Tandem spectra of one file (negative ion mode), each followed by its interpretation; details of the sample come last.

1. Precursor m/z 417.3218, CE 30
strong (>30%): 59.0127 [C2H3O2-] 374.2447
medium (5-30%): 132.9953
Tentative composition C23H45O6-. (p = 0.63). It comes off at 30 s.

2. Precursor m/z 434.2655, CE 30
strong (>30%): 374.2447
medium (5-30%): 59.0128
C23H36N3O5-; most likely C21H33N3O3 as [M+CH3COO]-. No structure assigned. It comes off at 29 s.

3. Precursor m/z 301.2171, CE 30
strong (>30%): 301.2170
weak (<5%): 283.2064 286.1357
Composition C20H29O2-; not identified further. This scan alone may not settle the call. It comes off at 30 s.

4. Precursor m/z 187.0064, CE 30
strong (>30%): 107.0492 [C7H7O- loss of SO3] 187.0064 [C7H7O4S- precursor]
medium (5-30%): 79.9563 80.9641 [HO3S-]
Likely p-Cresol sulfate, Cc1ccc(OS(=O)(=O)O)cc1 (C7H8O4S, [M-H]-). Class: Organic sulfuric acids and derivatives. (p = 0.74). It comes off at 30 s.
Structure candidates for C7H8O4S [M-H]-, most likely first: 0.74 p-Cresol sulfate, Cc1ccc(OS(=O)(=O)O)cc1 | 0.05 o-cresol sulfate, Cc1ccccc1OS(=O)(=O)O | 0.21 not listed

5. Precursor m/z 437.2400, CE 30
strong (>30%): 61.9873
Candidate ion formulas, none certain: C21H33N4O6- (score 0.26, explains 76%). It comes off at 29 s.

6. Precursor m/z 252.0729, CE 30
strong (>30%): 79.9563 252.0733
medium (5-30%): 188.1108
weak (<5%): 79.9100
Candidate ion formulas, none certain: C9H18NO3S2- (score 0.70, explains 86%). If right, neutral C9H19NO3S2, [M-H]-. It comes off at 28 s.

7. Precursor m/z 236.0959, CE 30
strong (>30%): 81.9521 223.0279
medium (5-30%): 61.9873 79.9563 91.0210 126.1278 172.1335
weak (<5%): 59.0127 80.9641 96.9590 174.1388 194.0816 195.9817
Not annotated. It comes off at 30 s.

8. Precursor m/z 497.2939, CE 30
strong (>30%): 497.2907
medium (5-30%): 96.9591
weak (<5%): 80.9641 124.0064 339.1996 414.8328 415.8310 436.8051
Tentative composition C27H45O6S-. It comes off at 27 s.

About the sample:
Organism: Mus musculus
MS platform: Thermo Q Exactive HF-X Orbitrap
Run details: extract: acetonitrile/methanol/water 4/4/2; genotype: hepatic Pptc7 knockout; method: HILIC negative mode; material: Liver; treatment: fasting 18 h; chromatography: HILIC; Merck ZIC-HILIC (2.1x100 mm, 3.5 μm)
Study: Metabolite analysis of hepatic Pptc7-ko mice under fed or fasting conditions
